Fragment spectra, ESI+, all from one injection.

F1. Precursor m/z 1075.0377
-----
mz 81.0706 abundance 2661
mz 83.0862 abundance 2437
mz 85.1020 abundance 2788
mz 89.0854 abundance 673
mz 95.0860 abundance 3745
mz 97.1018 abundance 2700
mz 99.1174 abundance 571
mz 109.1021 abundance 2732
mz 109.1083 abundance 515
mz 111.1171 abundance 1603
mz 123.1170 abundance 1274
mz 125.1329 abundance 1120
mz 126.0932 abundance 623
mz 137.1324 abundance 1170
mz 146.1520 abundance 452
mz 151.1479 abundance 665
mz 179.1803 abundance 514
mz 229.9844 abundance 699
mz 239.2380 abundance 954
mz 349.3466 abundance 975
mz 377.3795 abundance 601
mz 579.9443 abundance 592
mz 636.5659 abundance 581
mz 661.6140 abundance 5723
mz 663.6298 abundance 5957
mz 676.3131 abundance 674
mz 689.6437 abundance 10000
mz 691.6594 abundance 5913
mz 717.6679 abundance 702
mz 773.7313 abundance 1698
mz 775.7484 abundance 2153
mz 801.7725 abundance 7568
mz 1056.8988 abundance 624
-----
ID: Best ion formula, uncertain: C69H136NO6+. Retention 18.1 min. CE 25.
Peak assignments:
  m/z 81.0706 C6H9+
  m/z 83.0862 C6H11+
  m/z 85.1020 C6H13+
  m/z 95.0860 C7H11+
  m/z 97.1018 C7H13+
  m/z 99.1174 C7H15+
  m/z 109.1021 C8H13+
  m/z 111.1171 C8H15+
  m/z 123.1170 C9H15+
  m/z 125.1329 C9H17+
  m/z 137.1324 C10H17+
  m/z 151.1479 C11H19+
  m/z 179.1803 C13H23+
  m/z 239.2380 C16H31O+
  m/z 377.3795 C26H49O+
  m/z 661.6140 C43H81O4+
  m/z 663.6298 C43H83O4+
  m/z 773.7313 C50H95NO4+•
  m/z 801.7725 C53H101O4+

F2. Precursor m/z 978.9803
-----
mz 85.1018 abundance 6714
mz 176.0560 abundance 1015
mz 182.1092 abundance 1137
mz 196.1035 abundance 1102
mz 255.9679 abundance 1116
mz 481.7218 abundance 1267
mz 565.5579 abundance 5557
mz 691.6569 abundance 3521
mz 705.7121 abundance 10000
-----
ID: Best ion formula, uncertain: C63H128NO5+. Retention 18.1 min. CE 25.

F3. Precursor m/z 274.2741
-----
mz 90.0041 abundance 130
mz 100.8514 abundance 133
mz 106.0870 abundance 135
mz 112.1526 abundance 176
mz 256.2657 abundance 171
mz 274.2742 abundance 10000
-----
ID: Ion formula C16H36NO2+; adduct and structure open. Retention 18.1 min. CE 25.

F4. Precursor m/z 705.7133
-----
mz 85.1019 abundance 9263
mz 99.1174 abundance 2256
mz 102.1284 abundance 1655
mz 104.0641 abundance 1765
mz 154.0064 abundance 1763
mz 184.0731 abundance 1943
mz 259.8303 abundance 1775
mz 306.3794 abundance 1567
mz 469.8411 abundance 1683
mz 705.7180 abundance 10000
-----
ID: By mass alone: 102.1284 C6H16N+, 99.1174 C7H15+, 85.1019 C6H13+. No confident formula. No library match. Retention 18.1 min. CE 25.

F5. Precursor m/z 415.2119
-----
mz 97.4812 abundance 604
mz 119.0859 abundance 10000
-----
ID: Best ion formula, uncertain: C24H31O6+. This scan alone may not settle the call. Retention 18.1 min. CE 25.
Chance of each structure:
  Schizandrin, COc1cc2c(c(OC)c1OC)-c1c(cc(OC)c(OC)c1OC)CC(C)(O)C(C)C2 as [M+H-H2O]+: 28%
  CCc1ccc(C2OC3COC(c4ccc(CC)cc4)OC3C(C(O)CO)O2)cc1 as [M+H]+: 7%
  Dimethyldibenzylidene sorbitol, Cc1ccc(C2OC3COC(c4ccc(C)c(C)c4)OC3C(C(O)CO)O2)cc1C as [M+H]+: 5%
  something else: 60%
Peak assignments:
  m/z 119.0859 C9H11+

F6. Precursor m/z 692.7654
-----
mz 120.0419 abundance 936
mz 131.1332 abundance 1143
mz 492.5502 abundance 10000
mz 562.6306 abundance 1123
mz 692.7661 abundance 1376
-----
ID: Likely inorganic or metal-containing ion. Retention 18.2 min. CE 25.

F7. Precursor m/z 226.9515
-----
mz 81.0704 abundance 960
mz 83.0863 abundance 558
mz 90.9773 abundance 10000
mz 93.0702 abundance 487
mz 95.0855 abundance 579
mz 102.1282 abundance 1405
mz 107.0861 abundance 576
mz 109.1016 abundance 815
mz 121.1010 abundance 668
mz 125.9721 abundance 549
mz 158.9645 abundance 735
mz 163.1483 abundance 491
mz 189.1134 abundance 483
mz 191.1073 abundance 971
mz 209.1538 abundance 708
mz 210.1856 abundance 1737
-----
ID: Likely salt cluster ion: C3HO4F3Na3+. The spectrum may be mixed. Retention 18.2 min. CE 25.

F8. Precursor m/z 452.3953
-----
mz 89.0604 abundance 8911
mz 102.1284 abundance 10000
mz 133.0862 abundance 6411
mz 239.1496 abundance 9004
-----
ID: Best ion formula, uncertain: C24H54NO6+. Retention 18.2 min. CE 25.
Peak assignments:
  m/z 239.1496 C10H23O6+

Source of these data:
Species: Homo sapiens
Mass spectrometer: Thermo Q Exactive Orbitrap
This injection: genotype: STBD1 knockdown (shSTBD1); strain: RCC4; method: positive ion mode; medium: DMEM with 10% fetal bovine serum; extract: methanol-chloroform lipid extraction; material: renal cancer cells
Study: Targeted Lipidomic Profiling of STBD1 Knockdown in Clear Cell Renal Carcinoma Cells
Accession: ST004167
